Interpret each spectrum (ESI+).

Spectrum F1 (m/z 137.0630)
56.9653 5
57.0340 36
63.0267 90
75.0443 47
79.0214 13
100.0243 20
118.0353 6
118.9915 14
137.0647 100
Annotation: Ranked ion formulas (unconfirmed): C5H13O2S+ (54% of fragment height). The first would be C5H12O2S as [M+H]+. If C5H13O2S+: assigned ions: 79.0214 C2H7OS+, 75.0443 C3H7O2+, 63.0267 C2H7S+, 57.0340 C3H5O+. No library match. RT = 0.3 min

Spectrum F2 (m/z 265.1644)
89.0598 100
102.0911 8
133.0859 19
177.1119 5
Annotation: Tentative composition C12H25O6+. Confidence 0.89. RT = 2.3 min.
Possible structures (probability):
  Hexaethylene glycol, OCCOCCOCCOCCOCCOCCO as [M+H-H2O]+: 0.30
  18-Crown-6, C1COCCOCCOCCOCCOCCO1 as [M+H]+: 0.23
  none of these: 0.47
Peaks:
  m/z 89.0598 C4H9O2+
  m/z 133.0859 C6H13O3+
  m/z 177.1119 C8H17O4+

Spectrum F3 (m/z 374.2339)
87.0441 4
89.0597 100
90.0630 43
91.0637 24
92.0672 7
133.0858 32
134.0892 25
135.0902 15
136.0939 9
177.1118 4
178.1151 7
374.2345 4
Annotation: Small ions: 133.0858 C6H13O3+, 89.0597 C4H9O2+. Commonly read as 133.0858 (polyethylene glycol unit), 89.0597 (polyethylene glycol unit), though other structures fit. Formula: undetermined. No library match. RT = 2.5 min

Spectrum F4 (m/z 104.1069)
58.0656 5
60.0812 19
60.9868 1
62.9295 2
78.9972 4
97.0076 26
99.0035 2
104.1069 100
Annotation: Ion formula C5H14NO+; adduct and structure open. RT = 2.6 min

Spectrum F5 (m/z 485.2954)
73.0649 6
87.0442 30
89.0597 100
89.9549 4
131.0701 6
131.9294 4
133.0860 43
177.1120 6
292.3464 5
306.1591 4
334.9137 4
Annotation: Ion formula C22H45O11+; adduct and structure open. Confidence 0.97. RT = 2.9 min.
Possible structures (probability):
  undecaethylene glycol, OCCOCCOCCOCCOCCOCCOCCOCCOCCOCCOCCO as [M+H-H2O]+: 0.30
  C=COCCOCCOCCOCCOCCOCCOCCOCCOCCOCCO as [M+H]+: 0.20
  1,4,7,10,13,16,19,22,25,28,31-undecaoxacyclotritriacontane, C1COCCOCCOCCOCCOCCOCCOCCOCCOCCOCCO1 as [M+H]+: 0.05
  CCOCCOCCOCCOCCOCCOCCOCCOCCOCCC(=O)OC as [M+H]+: 0.05
  none of these: 0.40
Peaks:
  m/z 73.0649 C4H9O+
  m/z 87.0442 C4H7O2+
  m/z 89.0597 C4H9O2+
  m/z 131.0701 C6H11O3+
  m/z 133.0860 C6H13O3+
  m/z 177.1120 C8H17O4+

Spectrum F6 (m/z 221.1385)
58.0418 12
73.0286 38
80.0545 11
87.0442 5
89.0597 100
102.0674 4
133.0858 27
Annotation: Tentatively 15-Crown-5, C1COCCOCCOCCOCCO1 (C10H20O5, [M+H]+). Confidence 0.67. RT = 3.0 min.
Possible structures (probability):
  15-Crown-5, C1COCCOCCOCCOCCO1 as [M+H]+: 0.67
  pentaethylene glycol, OCCOCCOCCOCCOCCO as [M+H-H2O]+: 0.04
  none of these: 0.29
Peaks:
  m/z 73.0286 C3H5O2+
  m/z 87.0442 C4H7O2+
  m/z 89.0597 C4H9O2+
  m/z 133.0858 C6H13O3+

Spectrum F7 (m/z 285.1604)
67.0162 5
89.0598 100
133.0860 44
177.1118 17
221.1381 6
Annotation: Small ions: 89.0598 C4H9O2+. Commonly read as 89.0598 (polyethylene glycol unit), though other structures fit. Formula: undetermined. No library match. RT = 3.0 min

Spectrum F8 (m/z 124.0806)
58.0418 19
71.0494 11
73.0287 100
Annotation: Formula: undetermined. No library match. RT = 3.1 min

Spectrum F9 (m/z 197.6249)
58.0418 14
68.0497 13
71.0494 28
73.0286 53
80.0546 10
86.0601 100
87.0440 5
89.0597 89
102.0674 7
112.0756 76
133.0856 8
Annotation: Formula: undetermined. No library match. RT = 3.2 min

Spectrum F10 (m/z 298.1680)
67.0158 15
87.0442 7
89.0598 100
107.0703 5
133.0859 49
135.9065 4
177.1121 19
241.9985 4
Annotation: Ranked ion formulas (unconfirmed): C12H28NO5S+ (77% of fragment height). The first would be C12H27NO5S as [M+H]+. If C12H28NO5S+: fragment formulas: 177.1121 C8H17O4+, 133.0859 C6H13O3+, 107.0703 C4H11O3+, 89.0598 C4H9O2+, 87.0442 C4H7O2+. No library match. RT = 3.3 min

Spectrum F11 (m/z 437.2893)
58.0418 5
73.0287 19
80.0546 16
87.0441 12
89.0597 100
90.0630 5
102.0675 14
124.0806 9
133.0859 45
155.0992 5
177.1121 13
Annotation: Ranked ion formulas (unconfirmed): C25H41O6+ (73% of fragment height). If C25H41O6+: fragment formulas: 87.0441 C4H7O2+, 73.0287 C3H5O2+. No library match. RT = 3.4 min

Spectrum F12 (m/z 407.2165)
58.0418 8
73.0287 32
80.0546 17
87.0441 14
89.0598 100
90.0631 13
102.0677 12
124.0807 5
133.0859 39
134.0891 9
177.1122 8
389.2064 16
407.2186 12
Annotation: Precursor loses H2O to 389.2064. Ranked ion formulas (unconfirmed): C21H31N2O6+ (69% of fragment height). The first would be C21H30N2O6 as [M+H]+. If C21H31N2O6+: assigned ions: 389.2064 C21H29N2O5+, 87.0441 C4H7O2+, 73.0287 C3H5O2+. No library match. RT = 3.4 min

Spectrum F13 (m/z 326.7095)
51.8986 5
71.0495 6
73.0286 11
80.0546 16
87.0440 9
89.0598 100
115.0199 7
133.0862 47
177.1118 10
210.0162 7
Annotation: Small ions: 89.0598 C4H9O2+, 87.0440 C4H7O2+, 73.0286 C3H5O2+, 71.0495 C4H7O+. Commonly read as 89.0598 (polyethylene glycol unit), though other structures fit. Formula: undetermined. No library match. RT = 3.5 min

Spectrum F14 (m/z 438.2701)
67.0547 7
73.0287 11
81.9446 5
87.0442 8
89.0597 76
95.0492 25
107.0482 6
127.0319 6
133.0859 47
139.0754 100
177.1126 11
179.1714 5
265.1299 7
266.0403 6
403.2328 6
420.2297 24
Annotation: Ranked ion formulas (unconfirmed): C20H40NO9+ (70% of fragment height). The first would be C20H36O9 as [M+NH4]+. If C20H40NO9+: fragment formulas: 403.2328 C20H35O8+, 177.1126 C8H17O4+, 139.0754 C8H11O2+, 133.0859 C6H13O3+, 107.0482 C7H7O+, 95.0492 C6H7O+, 89.0597 C4H9O2+, 87.0442 C4H7O2+, 73.0287 C3H5O2+, 67.0547 C5H7+. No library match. RT = 3.7 min

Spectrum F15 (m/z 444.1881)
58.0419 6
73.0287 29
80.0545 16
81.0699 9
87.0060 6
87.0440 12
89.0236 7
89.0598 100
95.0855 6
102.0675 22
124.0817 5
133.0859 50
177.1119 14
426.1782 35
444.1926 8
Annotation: Precursor loses H2O to 426.1782. Small ions: 133.0859 C6H13O3+, 95.0855 C7H11+, 89.0598 C4H9O2+, 89.0236 C3H5O3+, 87.0440 C4H7O2+, 81.0699 C6H9+, 73.0287 C3H5O2+. Commonly read as 133.0859 (polyethylene glycol unit), 89.0598 (polyethylene glycol unit), though other structures fit. Ranked ion formulas (unconfirmed): C19H31N3O7P+ (85% of fragment height). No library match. RT = 4.0 min

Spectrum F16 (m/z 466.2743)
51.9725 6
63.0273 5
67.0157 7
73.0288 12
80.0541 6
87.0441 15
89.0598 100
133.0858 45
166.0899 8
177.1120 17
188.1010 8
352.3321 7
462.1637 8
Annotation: Small ions: 133.0858 C6H13O3+, 89.0598 C4H9O2+, 87.0441 C4H7O2+, 73.0288 C3H5O2+. Commonly read as 133.0858 (polyethylene glycol unit), 89.0598 (polyethylene glycol unit), though other structures fit. Formula: undetermined. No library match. RT = 4.0 min

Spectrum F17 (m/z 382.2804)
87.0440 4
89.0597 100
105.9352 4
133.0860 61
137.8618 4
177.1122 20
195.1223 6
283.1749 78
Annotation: Ranked ion formulas (unconfirmed): C18H40NO7+ (79% of fragment height). The first would be C18H36O7 as [M+NH4]+. If C18H40NO7+: main product ions: 283.1749 C12H27O7+, 195.1223 C8H19O5+, 177.1122 C8H17O4+, 133.0860 C6H13O3+, 89.0597 C4H9O2+, 87.0440 C4H7O2+. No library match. RT = 4.1 min

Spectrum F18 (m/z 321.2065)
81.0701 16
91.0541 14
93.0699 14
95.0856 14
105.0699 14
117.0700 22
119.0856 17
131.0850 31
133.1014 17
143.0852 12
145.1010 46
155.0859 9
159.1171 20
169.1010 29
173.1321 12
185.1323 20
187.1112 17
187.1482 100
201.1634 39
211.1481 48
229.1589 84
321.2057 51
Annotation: Ion C19H29O4+, likely [M+H]+ of C19H28O4; structure open. Confidence 0.78. RT = 4.3 min.
Peaks:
  m/z 81.0701 C6H9+
  m/z 91.0541 C7H7+
  m/z 93.0699 C7H9+
  m/z 95.0856 C7H11+
  m/z 105.0699 C8H9+
  m/z 117.0700 C9H9+
  m/z 119.0856 C9H11+
  m/z 131.0850 C10H11+
  m/z 133.1014 C10H13+
  m/z 143.0852 C11H11+
  m/z 145.1010 C11H13+
  m/z 155.0859 C12H11+
  m/z 159.1171 C12H15+
  m/z 169.1010 C13H13+
  m/z 173.1321 C13H17+
  m/z 185.1323 C14H17+
  m/z 187.1112 C13H15O+
  m/z 187.1482 C14H19+
  m/z 201.1634 C15H21+
  m/z 211.1481 C16H19+
  m/z 229.1589 C16H21O+
  m/z 321.2057 precursor

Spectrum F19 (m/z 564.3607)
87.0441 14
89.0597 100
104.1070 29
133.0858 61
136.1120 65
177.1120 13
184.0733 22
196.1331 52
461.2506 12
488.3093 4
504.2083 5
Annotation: Tentative composition C24H54NO13+. A better scan would help confirm this. Confidence 0.60. RT = 4.8 min.
Peaks:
  m/z 87.0441 C4H7O2+
  m/z 89.0597 C4H9O2+
  m/z 133.0858 C6H13O3+
  m/z 177.1120 C8H17O4+
  m/z 184.0733 C9H12O4+•
  m/z 196.1331 C11H18NO2+

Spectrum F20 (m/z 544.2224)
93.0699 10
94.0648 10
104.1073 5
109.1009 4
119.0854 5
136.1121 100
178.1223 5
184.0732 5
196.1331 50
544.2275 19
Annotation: Ranked ion formulas (unconfirmed): C21H38NO15+ (82% of fragment height). If C21H38NO15+: peaks explained: 196.1331 C11H18NO2+, 178.1223 C11H16NO+, 119.0854 C9H11+, 109.1009 C8H13+, 93.0699 C7H9+. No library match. RT = 5.2 min

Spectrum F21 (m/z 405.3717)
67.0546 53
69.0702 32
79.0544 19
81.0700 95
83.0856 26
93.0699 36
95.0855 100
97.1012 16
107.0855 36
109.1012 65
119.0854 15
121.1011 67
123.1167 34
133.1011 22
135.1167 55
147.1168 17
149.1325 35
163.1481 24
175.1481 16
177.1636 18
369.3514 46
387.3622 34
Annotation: Ion C27H49O2+, likely [M+H]+ of C27H48O2; structure open. Confidence 0.81. RT = 5.2 min.
Peaks:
  m/z 67.0546 C5H7+
  m/z 69.0702 C5H9+
  m/z 79.0544 C6H7+
  m/z 81.0700 C6H9+
  m/z 83.0856 C6H11+
  m/z 93.0699 C7H9+
  m/z 95.0855 C7H11+
  m/z 97.1012 C7H13+
  m/z 107.0855 C8H11+
  m/z 109.1012 C8H13+
  m/z 119.0854 C9H11+
  m/z 121.1011 C9H13+
  m/z 123.1167 C9H15+
  m/z 133.1011 C10H13+
  m/z 135.1167 C10H15+
  m/z 147.1168 C11H15+
  m/z 149.1325 C11H17+
  m/z 163.1481 C12H19+
  m/z 175.1481 C13H19+
  m/z 177.1636 C13H21+
  m/z 369.3514 C27H45+
  m/z 387.3622 C27H47O+

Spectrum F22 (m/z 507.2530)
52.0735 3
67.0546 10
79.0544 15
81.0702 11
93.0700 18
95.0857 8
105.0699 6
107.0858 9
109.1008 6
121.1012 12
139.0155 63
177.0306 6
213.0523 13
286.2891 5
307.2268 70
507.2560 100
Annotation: Small ions: 121.1012 C9H13+, 109.1008 C8H13+, 107.0858 C8H11+, 105.0699 C8H9+, 95.0857 C7H11+, 93.0700 C7H9+, 81.0702 C6H9+, 79.0544 C6H7+, 67.0546 C5H7+. Formula: undetermined. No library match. RT = 5.3 min

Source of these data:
Source given for the study: environmental samples
MS platform: Q Exactive
Study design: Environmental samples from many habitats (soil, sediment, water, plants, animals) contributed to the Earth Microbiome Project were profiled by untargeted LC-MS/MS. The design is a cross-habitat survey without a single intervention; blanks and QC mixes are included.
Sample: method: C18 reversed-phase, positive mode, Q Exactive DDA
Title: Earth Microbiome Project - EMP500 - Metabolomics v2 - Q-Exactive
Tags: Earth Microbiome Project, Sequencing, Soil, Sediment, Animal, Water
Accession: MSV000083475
